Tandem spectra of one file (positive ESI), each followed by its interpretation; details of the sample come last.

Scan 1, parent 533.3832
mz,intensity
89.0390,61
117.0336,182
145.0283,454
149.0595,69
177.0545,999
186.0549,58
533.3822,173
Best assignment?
[M+H]+ of C32H52O6; probably COc1cc(C=CC(=O)OCCCCCCCCCCCCCCCCCCCCCC(=O)O)ccc1O or a near isomer. Likely class: Cinnamic acids and derivatives. Confidence 0.71. Eluted at 542 s.
Peaks:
533.3822: C32H53O6+ precursor
177.0545: C10H9O3+
149.0595: C9H9O2+
145.0283: C9H5O2+
117.0336: C8H5O+
89.0390: C7H5+
Structure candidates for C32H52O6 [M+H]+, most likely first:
COc1cc(C=CC(=O)OCCCCCCCCCCCCCCCCCCCCCC(=O)O)ccc1O, p=0.71
other, p=0.29

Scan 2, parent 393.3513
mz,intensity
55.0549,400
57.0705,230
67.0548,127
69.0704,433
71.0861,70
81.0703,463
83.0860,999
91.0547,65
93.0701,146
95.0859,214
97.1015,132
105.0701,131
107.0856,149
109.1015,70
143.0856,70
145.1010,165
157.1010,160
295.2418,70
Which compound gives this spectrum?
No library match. Tentative formulas, best first: C29H45+ (100% of fragment height). If C29H45+: assigned ions: 295.2418 C22H31+, 157.1010 C12H13+, 145.1010 C11H13+, 143.0856 C11H11+, 109.1015 C8H13+, 107.0856 C8H11+, 105.0701 C8H9+, 97.1015 C7H13+, 95.0859 C7H11+, 93.0701 C7H9+, 91.0547 C7H7+, 83.0860 C6H11+, 81.0703 C6H9+, 71.0861 C5H11+, 69.0704 C5H9+, 67.0548 C5H7+, 57.0705 C4H9+, 55.0549 C4H7+. Eluted at 542 s.

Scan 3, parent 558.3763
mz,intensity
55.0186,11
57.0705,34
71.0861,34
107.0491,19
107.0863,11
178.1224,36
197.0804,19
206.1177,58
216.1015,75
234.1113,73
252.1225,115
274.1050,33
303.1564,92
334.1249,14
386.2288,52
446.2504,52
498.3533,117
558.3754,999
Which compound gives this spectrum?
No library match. No formula scored well. Low-mass fragments fit 107.0491 C7H7O+, 71.0861 C5H11+, 57.0705 C4H9+. Eluted at 546 s.

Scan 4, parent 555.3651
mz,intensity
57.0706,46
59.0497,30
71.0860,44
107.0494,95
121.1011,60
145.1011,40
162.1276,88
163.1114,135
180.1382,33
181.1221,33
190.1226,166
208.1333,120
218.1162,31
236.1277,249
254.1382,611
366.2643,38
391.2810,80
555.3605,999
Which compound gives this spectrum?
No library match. Tentative formulas, best first: C29H51N2O8+ (90% of fragment height). Low-mass fragments fit 162.1276 C11H16N+, 145.1011 C11H13+, 121.1011 C9H13+, 107.0494 C7H7O+, 71.0860 C5H11+. Eluted at 546 s.

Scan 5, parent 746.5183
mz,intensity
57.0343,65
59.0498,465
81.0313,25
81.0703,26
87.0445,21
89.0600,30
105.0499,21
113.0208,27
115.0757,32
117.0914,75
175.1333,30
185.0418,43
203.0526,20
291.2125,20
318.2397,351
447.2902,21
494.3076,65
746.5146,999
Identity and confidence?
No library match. Tentative formulas, best first: C41H73NNaO9+ (81% of fragment height). Low-mass fragments fit 117.0914 C6H13O2+, 115.0757 C6H11O2+, 89.0600 C4H9O2+, 81.0703 C6H9+, 59.0498 C3H7O+. Eluted at 547 s.

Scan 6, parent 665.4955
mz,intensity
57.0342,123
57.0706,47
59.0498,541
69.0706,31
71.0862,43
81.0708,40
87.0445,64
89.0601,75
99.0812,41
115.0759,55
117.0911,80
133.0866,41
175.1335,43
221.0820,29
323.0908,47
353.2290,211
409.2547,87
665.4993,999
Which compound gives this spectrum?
Best ion formula, uncertain: C37H70NaO8+. The call may need more than this one scan. Confidence 0.56. Eluted at 554 s.
Peaks:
665.4993: C37H70NaO8+ precursor
353.2290: C18H34NaO5+
221.0820: C12H13O4+
175.1335: C9H19O3+
117.0911: C6H13O2+
115.0759: C6H11O2+
99.0812: C6H11O+
87.0445: C4H7O2+
81.0708: C6H9+
71.0862: C5H11+
69.0706: C5H9+
59.0498: C3H7O+
57.0706: C4H9+
57.0342: C3H5O+

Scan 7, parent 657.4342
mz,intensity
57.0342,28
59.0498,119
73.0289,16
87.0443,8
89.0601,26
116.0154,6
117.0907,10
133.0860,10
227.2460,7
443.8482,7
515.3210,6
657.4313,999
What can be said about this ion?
Ion C37H62NaO8+, likely [M+Na]+ of C37H62O8; structure open. Another ion of the same compound would help confirm this. Confidence 0.89. Eluted at 555 s.
Peaks:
657.4313: C37H62NaO8+ precursor
117.0907: C6H13O2+
87.0443: C4H7O2+
73.0289: C3H5O2+
59.0498: C3H7O+
57.0342: C3H5O+

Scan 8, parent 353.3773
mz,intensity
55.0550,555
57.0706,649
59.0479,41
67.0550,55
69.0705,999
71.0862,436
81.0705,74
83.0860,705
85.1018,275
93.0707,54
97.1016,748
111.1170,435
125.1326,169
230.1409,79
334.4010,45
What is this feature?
A weak lead: FOH 24:1, C24H48O, [M+H]+. Confidence 0.56. Eluted at 557 s.
Peaks:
125.1326: C9H17+
111.1170: C8H15+
97.1016: C7H13+
85.1018: C6H13+
83.0860: C6H11+
81.0705: C6H9+
71.0862: C5H11+
69.0705: C5H9+
67.0550: C5H7+
57.0706: C4H9+
55.0550: C4H7+

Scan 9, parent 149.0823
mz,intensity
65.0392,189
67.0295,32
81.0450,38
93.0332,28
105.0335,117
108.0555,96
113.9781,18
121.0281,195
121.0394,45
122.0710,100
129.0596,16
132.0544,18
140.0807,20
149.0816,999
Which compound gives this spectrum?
Composition C7H9N4+; not identified further. Confidence 1.00. Eluted at 557 s.
Peaks:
149.0816: C7H9N4+ precursor
122.0710: C6H8N3+
108.0555: C5H6N3+
93.0332: C4H3N3+•
81.0450: C4H5N2+
67.0295: C3H3N2+
65.0392: C5H5+

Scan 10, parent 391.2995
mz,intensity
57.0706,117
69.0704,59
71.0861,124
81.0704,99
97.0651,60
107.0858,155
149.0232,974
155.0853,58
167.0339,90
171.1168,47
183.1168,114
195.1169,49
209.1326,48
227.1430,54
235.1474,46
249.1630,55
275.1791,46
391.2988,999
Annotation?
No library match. No formula scored well. Low-mass fragments fit 155.0853 C12H11+, 107.0858 C8H11+, 97.0651 C6H9O+, 81.0704 C6H9+, 71.0861 C5H11+, 69.0704 C5H9+, 57.0706 C4H9+. Eluted at 557 s.

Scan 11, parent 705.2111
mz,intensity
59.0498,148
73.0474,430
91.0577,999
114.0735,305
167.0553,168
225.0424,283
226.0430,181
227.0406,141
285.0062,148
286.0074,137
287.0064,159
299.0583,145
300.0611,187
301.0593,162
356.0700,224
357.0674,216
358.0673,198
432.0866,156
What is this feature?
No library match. No formula scored well. Low-mass fragments fit 59.0498 C3H7O+. Eluted at 567 s.

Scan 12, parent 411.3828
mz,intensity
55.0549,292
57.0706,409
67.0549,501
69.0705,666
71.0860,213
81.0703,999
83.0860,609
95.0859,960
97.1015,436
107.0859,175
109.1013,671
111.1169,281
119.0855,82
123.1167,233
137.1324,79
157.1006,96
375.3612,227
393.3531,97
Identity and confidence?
A weak lead: FA 26:1;O, C26H50O3, [M+H]+. Confidence 0.52. Eluted at 567 s.
Peaks:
375.3612: C26H47O+
137.1324: C10H17+
123.1167: C9H15+
119.0855: C9H11+
111.1169: C8H15+
109.1013: C8H13+
107.0859: C8H11+
97.1015: C7H13+
95.0859: C7H11+
83.0860: C6H11+
81.0703: C6H9+
71.0860: C5H11+
69.0705: C5H9+
67.0549: C5H7+
57.0706: C4H9+
55.0549: C4H7+

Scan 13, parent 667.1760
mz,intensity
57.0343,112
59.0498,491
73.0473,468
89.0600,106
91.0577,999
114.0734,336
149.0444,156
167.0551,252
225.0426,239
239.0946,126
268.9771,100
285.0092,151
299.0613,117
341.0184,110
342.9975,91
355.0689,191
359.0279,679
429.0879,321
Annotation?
Reads as siloxane background ion. Confidence 0.95. Eluted at 568 s.

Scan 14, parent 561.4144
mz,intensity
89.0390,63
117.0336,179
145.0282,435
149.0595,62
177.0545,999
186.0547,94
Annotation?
Best ion formula, uncertain: C34H57O6+. Likely class: Cinnamic acids and derivatives. Confidence 0.87. Eluted at 571 s.
Peaks:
177.0545: C10H9O3+
149.0595: C9H9O2+
145.0282: C9H5O2+
117.0336: C8H5O+
89.0390: C7H5+

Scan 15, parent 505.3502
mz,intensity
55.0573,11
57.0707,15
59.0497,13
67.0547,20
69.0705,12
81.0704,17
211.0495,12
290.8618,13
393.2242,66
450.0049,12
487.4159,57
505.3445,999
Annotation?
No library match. No formula scored well. Low-mass fragments fit 81.0704 C6H9+, 69.0705 C5H9+, 67.0547 C5H7+, 59.0497 C3H7O+. Eluted at 574 s.

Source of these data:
Acquired on: Q Exactive Plus
State: OK
Setting: city: Oklahoma City
Method: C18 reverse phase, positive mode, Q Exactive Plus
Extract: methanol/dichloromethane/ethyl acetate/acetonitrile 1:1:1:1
Material: backyard soil
Project: Universtiy of Oklahoma USA soils 2019
